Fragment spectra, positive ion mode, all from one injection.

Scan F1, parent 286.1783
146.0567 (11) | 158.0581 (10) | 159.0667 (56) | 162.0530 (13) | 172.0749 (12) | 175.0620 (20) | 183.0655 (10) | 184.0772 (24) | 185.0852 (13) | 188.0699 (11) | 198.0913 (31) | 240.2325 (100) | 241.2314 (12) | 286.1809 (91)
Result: Ion formula probably C18H24NO2+. A better scan would help confirm this. RT 247 s.
Ranked candidates for C18H23NO2 [M+H]+: CCCCCC=CCc1c(C)c(O)c2ccccc2[n+]1[O-] 27%; not listed 73%
Assigned peaks: 158.0581 C10H8NO+; 162.0530 C9H8NO2+; 172.0749 C11H10NO+; 184.0772 C12H10NO+; 188.0699 C11H10NO2+ (C7H14 lost); 198.0913 C13H12NO+ (C5H12O lost); 286.1809 C18H24NO2+ (precursor)

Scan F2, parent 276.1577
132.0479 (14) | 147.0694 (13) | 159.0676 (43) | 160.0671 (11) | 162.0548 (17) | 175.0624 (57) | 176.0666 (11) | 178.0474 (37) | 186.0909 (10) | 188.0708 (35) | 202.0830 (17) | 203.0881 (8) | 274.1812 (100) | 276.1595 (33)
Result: Composition C16H22NO3+; not identified further. RT 247 s.

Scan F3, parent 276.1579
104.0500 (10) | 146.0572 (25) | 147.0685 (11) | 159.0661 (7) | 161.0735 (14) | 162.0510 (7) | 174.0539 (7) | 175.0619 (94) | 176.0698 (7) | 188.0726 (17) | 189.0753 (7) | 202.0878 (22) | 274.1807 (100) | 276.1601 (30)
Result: Composition C16H22NO3+; not identified further. Class: Quinolines and derivatives. RT 253 s.
Ranked candidates: 1-hydroxy-2-(7-hydroxyheptyl)quinolin-1-ium-4-ol, OCCCCCCCc1cc(O)c2ccccc2[n+]1O as [M+H]+ 30%; 2-heptyl-1,3-dihydroxyquinolin-4-one, CCCCCCCc1c(O)c(=O)c2ccccc2n1O as [M+H]+ 12%; 3-hydroxy-2-(7-hydroxyheptyl)-1H-quinolin-4-one, OCCCCCCCc1nc2ccccc2c(O)c1O as [M+H]+ (in silico) 6%; not listed 52%
Assigned peaks: 104.0500 C7H6N+; 174.0539 C10H8NO2+; 176.0698 C10H10NO2+; 188.0726 C11H10NO2+ (C5H12O lost); 202.0878 C12H12NO2+ (C4H10O lost); 276.1601 C16H22NO3+ (precursor)

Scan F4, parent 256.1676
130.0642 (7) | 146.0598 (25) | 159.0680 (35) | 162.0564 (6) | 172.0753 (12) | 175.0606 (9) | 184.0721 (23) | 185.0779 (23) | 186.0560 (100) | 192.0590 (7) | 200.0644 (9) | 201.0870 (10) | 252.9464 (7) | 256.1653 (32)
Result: Ion formula probably C17H22NO+. Some main peaks are unassigned, so the spectrum may be mixed. RT 256 s.

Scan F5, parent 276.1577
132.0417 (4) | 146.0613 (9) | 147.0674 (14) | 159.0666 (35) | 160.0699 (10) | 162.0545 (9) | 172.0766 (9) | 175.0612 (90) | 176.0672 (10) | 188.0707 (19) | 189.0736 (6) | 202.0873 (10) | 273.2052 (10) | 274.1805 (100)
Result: Composition C16H22NO3+; not identified further. RT 258 s.
Ranked candidates: 1-hydroxy-2-(7-hydroxyheptyl)quinolin-1-ium-4-ol, OCCCCCCCc1cc(O)c2ccccc2[n+]1O as [M+H]+ 30%; 2-heptyl-1,3-dihydroxyquinolin-4-one, CCCCCCCc1c(O)c(=O)c2ccccc2n1O as [M+H]+ 12%; 3-hydroxy-2-(7-hydroxyheptyl)-1H-quinolin-4-one, OCCCCCCCc1nc2ccccc2c(O)c1O as [M+H]+ (in silico) 6%; not listed 52%
Assigned peaks: 146.0613 C9H8NO+; 162.0545 C9H8NO2+; 172.0766 C11H10NO+; 188.0707 C11H10NO2+ (C5H12O lost); 202.0873 C12H12NO2+ (C4H10O lost)

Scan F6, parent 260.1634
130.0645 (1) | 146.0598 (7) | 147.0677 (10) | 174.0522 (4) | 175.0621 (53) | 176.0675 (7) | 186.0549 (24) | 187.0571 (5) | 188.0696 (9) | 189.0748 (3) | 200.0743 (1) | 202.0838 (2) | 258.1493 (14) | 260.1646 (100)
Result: Likely formula C16H21NO2 ([M+H]+, ion C16H22NO2+). RT 259 s.
Ranked candidates for C16H21NO2 [M+H]+: 2-heptyl-3-hydroxy-4(1H)-Quinolone, CCCCCCCc1nc2ccccc2c(O)c1O 38%; not listed 62%
Assigned peaks: 146.0598 C9H8NO+; 188.0696 C11H10NO2+ (C5H12 lost); 260.1646 C16H22NO2+ (precursor)

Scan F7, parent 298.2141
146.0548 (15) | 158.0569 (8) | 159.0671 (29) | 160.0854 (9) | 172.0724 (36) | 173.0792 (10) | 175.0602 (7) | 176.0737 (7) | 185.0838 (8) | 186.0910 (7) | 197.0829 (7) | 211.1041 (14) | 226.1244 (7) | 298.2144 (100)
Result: Ion formula probably C20H28NO+. RT 260 s.

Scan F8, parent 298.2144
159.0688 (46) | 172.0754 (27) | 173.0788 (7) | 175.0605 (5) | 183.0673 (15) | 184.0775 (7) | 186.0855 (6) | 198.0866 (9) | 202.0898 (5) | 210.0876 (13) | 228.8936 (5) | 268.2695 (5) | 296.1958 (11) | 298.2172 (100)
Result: Likely formula C20H27NO ([M+H]+, ion C20H28NO+). RT 262 s.

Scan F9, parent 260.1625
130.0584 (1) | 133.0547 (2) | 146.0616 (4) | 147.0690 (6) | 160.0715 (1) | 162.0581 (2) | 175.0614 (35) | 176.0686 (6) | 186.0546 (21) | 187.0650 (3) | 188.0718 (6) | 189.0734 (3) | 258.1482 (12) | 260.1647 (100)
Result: Likely formula C16H21NO2 ([M+H]+, ion C16H22NO2+). RT 264 s.
Ranked candidates for C16H21NO2 [M+H]+: 2-heptyl-3-hydroxy-4(1H)-Quinolone, CCCCCCCc1nc2ccccc2c(O)c1O 18%; not listed 82%
Assigned peaks: 146.0616 C9H8NO+; 176.0686 C10H10NO2+ (C6H12 lost); 188.0718 C11H10NO2+ (C5H12 lost); 260.1647 C16H22NO2+ (precursor)

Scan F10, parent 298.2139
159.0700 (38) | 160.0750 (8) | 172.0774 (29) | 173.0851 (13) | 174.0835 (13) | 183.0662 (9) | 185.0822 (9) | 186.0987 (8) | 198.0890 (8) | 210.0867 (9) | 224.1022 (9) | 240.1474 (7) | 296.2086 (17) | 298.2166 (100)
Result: Ion formula probably C20H28NO+. RT 268 s.

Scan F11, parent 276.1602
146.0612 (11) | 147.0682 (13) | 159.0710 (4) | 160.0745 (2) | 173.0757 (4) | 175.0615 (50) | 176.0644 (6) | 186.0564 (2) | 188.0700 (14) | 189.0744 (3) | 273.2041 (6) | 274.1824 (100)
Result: Likely formula C16H21NO3 ([M+H]+, ion C16H22NO3+). RT 269 s.

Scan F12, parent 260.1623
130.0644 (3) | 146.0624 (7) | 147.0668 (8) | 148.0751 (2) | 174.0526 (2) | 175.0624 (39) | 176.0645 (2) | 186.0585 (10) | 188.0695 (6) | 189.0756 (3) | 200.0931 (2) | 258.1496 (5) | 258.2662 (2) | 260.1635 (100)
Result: Likely formula C16H21NO2 ([M+H]+, ion C16H22NO2+). RT 270 s.
Ranked candidates for C16H21NO2 [M+H]+: 2-heptyl-3-hydroxy-4(1H)-Quinolone, CCCCCCCc1nc2ccccc2c(O)c1O 18%; not listed 82%
Assigned peaks: 130.0644 C9H8N+; 148.0751 C9H10NO+; 188.0695 C11H10NO2+ (C5H12 lost); 260.1635 C16H22NO2+ (precursor)

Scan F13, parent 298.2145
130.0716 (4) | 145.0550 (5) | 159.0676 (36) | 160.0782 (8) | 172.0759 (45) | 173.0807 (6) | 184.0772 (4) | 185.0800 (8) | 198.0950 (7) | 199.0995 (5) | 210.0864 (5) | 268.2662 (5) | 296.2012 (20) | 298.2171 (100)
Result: Tentatively CCCCCCCCC=CCc1cc(=O)c2ccccc2[nH]1 or a related isomer (C20H27NO, [M+H]+). A better scan would help confirm this. RT 270 s.
Assigned peaks: 172.0759 C11H10NO+; 184.0772 C12H10NO+; 298.2171 C20H28NO+ (precursor)

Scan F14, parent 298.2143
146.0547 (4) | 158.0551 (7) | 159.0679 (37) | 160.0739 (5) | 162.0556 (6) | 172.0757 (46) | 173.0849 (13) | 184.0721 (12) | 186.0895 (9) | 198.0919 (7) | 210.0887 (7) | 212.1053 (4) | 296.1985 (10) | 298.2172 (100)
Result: Tentatively CCCCCCCCC=CCc1cc(=O)c2ccccc2[nH]1 or a related isomer (C20H27NO, [M+H]+). Class: Quinolines and derivatives. RT 272 s.
Ranked candidates for C20H27NO [M+H]+: CCCCCCCCC=CCc1cc(=O)c2ccccc2[nH]1 50%; 2-[(E)-dec-1-enyl]-1-methylquinolin-4-one, CCCCCCCCC=Cc1cc(=O)c2ccccc2n1C 6%; 2-octyl-1-prop-1-enylquinolin-4-one, CC=Cn1c(CCCCCCCC)cc(=O)c2ccccc21 4%; not listed 40%
Assigned peaks: 172.0757 C11H10NO+; 186.0895 C12H12NO+; 198.0919 C13H12NO+; 212.1053 C14H14NO+ (C6H14 lost); 298.2172 C20H28NO+ (precursor)

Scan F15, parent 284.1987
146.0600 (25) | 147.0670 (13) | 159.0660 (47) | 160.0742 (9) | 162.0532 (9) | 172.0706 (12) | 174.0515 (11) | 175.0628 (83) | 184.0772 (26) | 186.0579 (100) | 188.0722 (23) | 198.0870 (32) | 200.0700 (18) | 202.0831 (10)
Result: Likely formula C19H25NO ([M+H]+, ion C19H26NO+). Some main peaks are unassigned, so the spectrum may be mixed. RT 274 s.

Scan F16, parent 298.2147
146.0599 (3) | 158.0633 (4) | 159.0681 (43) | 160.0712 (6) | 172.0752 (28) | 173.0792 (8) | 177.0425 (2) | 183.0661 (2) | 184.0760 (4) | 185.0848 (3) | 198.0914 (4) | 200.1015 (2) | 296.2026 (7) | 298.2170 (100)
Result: Tentatively CCCCCCCCC=CCc1cc(=O)c2ccccc2[nH]1 or a related isomer (C20H27NO, [M+H]+). Class: Quinolines and derivatives. RT 278 s.
Ranked candidates for C20H27NO [M+H]+: CCCCCCCCC=CCc1cc(=O)c2ccccc2[nH]1 51%; 2-[(E)-dec-1-enyl]-1-methylquinolin-4-one, CCCCCCCCC=Cc1cc(=O)c2ccccc2n1C 6%; 2-octyl-1-prop-1-enylquinolin-4-one, CC=Cn1c(CCCCCCCC)cc(=O)c2ccccc21 4%; not listed 39%
Assigned peaks: 146.0599 C9H8NO+; 172.0752 C11H10NO+; 184.0760 C12H10NO+; 198.0914 C13H12NO+; 298.2170 C20H28NO+ (precursor)

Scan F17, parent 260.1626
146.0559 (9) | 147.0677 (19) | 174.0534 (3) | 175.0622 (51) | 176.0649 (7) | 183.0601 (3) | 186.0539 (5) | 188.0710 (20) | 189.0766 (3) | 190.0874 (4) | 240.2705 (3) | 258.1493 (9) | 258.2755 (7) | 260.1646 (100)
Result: Tentatively 2-heptyl-3-hydroxy-4(1H)-Quinolone, CCCCCCCc1nc2ccccc2c(O)c1O (C16H21NO2, [M+H]+). RT 278 s.
Ranked candidates for C16H21NO2 [M+H]+: 2-heptyl-3-hydroxy-4(1H)-Quinolone, CCCCCCCc1nc2ccccc2c(O)c1O 54%; not listed 46%
Assigned peaks: 174.0534 C10H8NO2+ (C6H14 lost); 188.0710 C11H10NO2+ (C5H12 lost); 190.0874 C11H12NO2+ (C5H10 lost); 260.1646 C16H22NO2+ (precursor)

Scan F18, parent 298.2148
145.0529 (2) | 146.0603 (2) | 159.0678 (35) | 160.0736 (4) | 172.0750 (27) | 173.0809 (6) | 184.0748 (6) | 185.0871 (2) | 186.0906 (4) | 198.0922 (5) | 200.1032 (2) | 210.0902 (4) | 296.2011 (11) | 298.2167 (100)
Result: Tentatively CCCCCCCCC=CCc1cc(=O)c2ccccc2[nH]1 or a related isomer (C20H27NO, [M+H]+). RT 280 s.
Ranked candidates for C20H27NO [M+H]+: CCCCCCCCC=CCc1cc(=O)c2ccccc2[nH]1 51%; 2-[(E)-dec-1-enyl]-1-methylquinolin-4-one, CCCCCCCCC=Cc1cc(=O)c2ccccc2n1C 6%; 2-octyl-1-prop-1-enylquinolin-4-one, CC=Cn1c(CCCCCCCC)cc(=O)c2ccccc21 4%; not listed 39%
Assigned peaks: 146.0603 C9H8NO+; 172.0750 C11H10NO+; 184.0748 C12H10NO+; 186.0906 C12H12NO+; 198.0922 C13H12NO+; 298.2167 C20H28NO+ (precursor)

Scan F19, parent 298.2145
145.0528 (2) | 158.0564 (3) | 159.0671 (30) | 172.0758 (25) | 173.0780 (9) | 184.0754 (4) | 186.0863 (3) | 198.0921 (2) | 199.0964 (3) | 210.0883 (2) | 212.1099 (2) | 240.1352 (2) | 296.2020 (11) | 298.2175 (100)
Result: Tentatively CCCCCCCCC=CCc1cc(=O)c2ccccc2[nH]1 or a related isomer (C20H27NO, [M+H]+). Class: Quinolines and derivatives. RT 283 s.
Ranked candidates for C20H27NO [M+H]+: CCCCCCCCC=CCc1cc(=O)c2ccccc2[nH]1 50%; 2-[(E)-dec-1-enyl]-1-methylquinolin-4-one, CCCCCCCCC=Cc1cc(=O)c2ccccc2n1C 6%; 2-octyl-1-prop-1-enylquinolin-4-one, CC=Cn1c(CCCCCCCC)cc(=O)c2ccccc21 4%; not listed 40%
Assigned peaks: 172.0758 C11H10NO+; 184.0754 C12H10NO+; 198.0921 C13H12NO+; 298.2175 C20H28NO+ (precursor)

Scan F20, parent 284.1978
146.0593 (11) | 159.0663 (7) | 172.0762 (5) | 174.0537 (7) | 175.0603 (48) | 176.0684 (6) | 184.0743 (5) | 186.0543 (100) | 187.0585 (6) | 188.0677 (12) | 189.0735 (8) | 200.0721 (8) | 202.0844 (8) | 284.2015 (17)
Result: Likely calcium adduct ion: CaC13H30N3O+. RT 285 s.

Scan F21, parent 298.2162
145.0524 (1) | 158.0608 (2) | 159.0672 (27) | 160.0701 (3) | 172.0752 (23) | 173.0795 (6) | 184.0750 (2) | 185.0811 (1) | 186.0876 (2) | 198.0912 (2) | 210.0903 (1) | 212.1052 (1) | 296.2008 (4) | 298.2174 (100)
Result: Tentatively CCCCCCCCC=CCc1cc(=O)c2ccccc2[nH]1 or a related isomer (C20H27NO, [M+H]+). Class: Quinolines and derivatives. RT 286 s.
Ranked candidates for C20H27NO [M+H]+: CCCCCCCCC=CCc1cc(=O)c2ccccc2[nH]1 53%; 2-[(E)-dec-1-enyl]-1-methylquinolin-4-one, CCCCCCCCC=Cc1cc(=O)c2ccccc2n1C 6%; 2-octyl-1-prop-1-enylquinolin-4-one, CC=Cn1c(CCCCCCCC)cc(=O)c2ccccc21 4%; not listed 37%
Assigned peaks: 158.0608 C10H8NO+; 172.0752 C11H10NO+; 184.0750 C12H10NO+; 198.0912 C13H12NO+; 298.2174 C20H28NO+ (precursor)

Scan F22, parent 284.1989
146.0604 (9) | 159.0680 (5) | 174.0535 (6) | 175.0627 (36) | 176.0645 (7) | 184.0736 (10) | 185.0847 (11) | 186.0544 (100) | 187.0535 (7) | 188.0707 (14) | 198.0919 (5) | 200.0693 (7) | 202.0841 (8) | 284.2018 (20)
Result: Likely calcium adduct ion: CaC13H30N3O+. RT 287 s.

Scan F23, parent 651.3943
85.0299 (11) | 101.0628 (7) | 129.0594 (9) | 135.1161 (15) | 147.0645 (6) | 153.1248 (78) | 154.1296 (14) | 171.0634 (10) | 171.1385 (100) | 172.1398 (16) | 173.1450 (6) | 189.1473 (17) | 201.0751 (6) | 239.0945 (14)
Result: Tentatively Rha-Rha-C10-C10, CCCCCCCC(CC(=O)O)OC(=O)CC(CCCCCCC)OC1OC(C)C(O)C(O)C1OC1OC(C)C(O)C(O)C1O or a related isomer (C32H58O13, [M+H]+). Class: Fatty Acyls. RT 287 s.
Ranked candidates for C32H58O13 [M+H]+: Rha-Rha-C10-C10, CCCCCCCC(CC(=O)O)OC(=O)CC(CCCCCCC)OC1OC(C)C(O)C(O)C1OC1OC(C)C(O)C(O)C1O 59%; CCCCCCCC(CC(=O)O)OC(=O)CC(CCCCCCC)OC1OC(C)C(O)C(OC2OC(C)C(O)C(O)C2O)C1O 12%; not listed 29%
Assigned peaks: 85.0299 C4H5O2+; 135.1161 C10H15+; 147.0645 C6H11O4+; 171.0634 C8H11O4+; 171.1385 C10H19O2+; 189.1473 C10H21O3+; 201.0751 C9H13O5+

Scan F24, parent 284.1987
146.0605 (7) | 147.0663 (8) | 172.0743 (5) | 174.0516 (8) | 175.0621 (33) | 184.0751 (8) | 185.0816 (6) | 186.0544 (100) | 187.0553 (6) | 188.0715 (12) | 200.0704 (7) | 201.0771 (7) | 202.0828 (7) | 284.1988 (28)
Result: Likely calcium adduct ion: CaC13H30N3O+. RT 289 s.

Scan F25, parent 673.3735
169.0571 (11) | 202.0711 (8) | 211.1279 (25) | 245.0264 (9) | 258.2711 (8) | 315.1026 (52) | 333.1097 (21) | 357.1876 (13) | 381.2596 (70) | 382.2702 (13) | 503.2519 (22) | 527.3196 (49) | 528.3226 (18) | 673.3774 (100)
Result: Ion formula probably C32H58NaO13+. RT 291 s.
Ranked candidates for C32H58O13 [M+Na]+: Rha-Rha-C10-C10, CCCCCCCC(CC(=O)O)OC(=O)CC(CCCCCCC)OC1OC(C)C(O)C(O)C1OC1OC(C)C(O)C(O)C1O 38%; CCCCCCCC(CC(=O)O)OC(=O)CC(CCCCCCC)OC1OC(C)C(O)C(OC2OC(C)C(O)C(O)C2O)C1O 4%; CCCCCC(C)C(CC(=O)O)OC(=O)CC(OC1OC(C)C(O)C(O)C1OC1OC(C)C(O)C(O)C1O)C(C)CCCCC 3%; not listed 55%
Assigned peaks: 211.1279 C10H20NaO3+; 527.3196 C26H48NaO9+; 673.3774 C32H58NaO13+ (precursor)

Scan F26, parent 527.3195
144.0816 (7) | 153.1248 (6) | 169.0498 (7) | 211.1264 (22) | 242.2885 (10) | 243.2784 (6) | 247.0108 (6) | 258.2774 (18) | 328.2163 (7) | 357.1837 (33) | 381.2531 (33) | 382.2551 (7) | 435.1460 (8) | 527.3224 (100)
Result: Ion formula probably C26H48NaO9+. Some main peaks are unassigned, so the spectrum may be mixed. RT 291 s.

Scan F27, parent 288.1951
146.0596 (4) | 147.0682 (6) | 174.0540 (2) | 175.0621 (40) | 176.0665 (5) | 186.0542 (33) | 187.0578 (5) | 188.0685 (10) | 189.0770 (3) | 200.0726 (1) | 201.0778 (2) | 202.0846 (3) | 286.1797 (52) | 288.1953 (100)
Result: Composition C18H26NO2+; not identified further. RT 293 s.

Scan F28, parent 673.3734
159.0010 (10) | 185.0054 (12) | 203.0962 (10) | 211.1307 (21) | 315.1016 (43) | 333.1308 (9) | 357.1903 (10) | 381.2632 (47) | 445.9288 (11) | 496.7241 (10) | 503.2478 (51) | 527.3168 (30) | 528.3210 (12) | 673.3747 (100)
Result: Ion formula probably C32H58NaO13+. RT 293 s.
Ranked candidates for C32H58O13 [M+Na]+: Rha-Rha-C10-C10, CCCCCCCC(CC(=O)O)OC(=O)CC(CCCCCCC)OC1OC(C)C(O)C(O)C1OC1OC(C)C(O)C(O)C1O 38%; CCCCCCCC(CC(=O)O)OC(=O)CC(CCCCCCC)OC1OC(C)C(O)C(OC2OC(C)C(O)C(O)C2O)C1O 6%; not listed 56%
Assigned peaks: 185.0054 C5H6NaO6+; 527.3168 C26H48NaO9+; 673.3747 C32H58NaO13+ (precursor)

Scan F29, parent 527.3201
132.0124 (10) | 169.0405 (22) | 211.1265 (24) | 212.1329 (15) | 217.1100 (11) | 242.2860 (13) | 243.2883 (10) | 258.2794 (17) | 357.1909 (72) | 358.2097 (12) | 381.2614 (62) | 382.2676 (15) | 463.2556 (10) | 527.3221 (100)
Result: Composition C26H48NaO9+; not identified further. A better scan would help confirm this. RT 294 s.

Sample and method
Sample origin: Pseudomonas aeruginosa
Mass spectrometer: microTOF LC
Strain: PA14
Extract: ethyl acetate/methanol
Genotype: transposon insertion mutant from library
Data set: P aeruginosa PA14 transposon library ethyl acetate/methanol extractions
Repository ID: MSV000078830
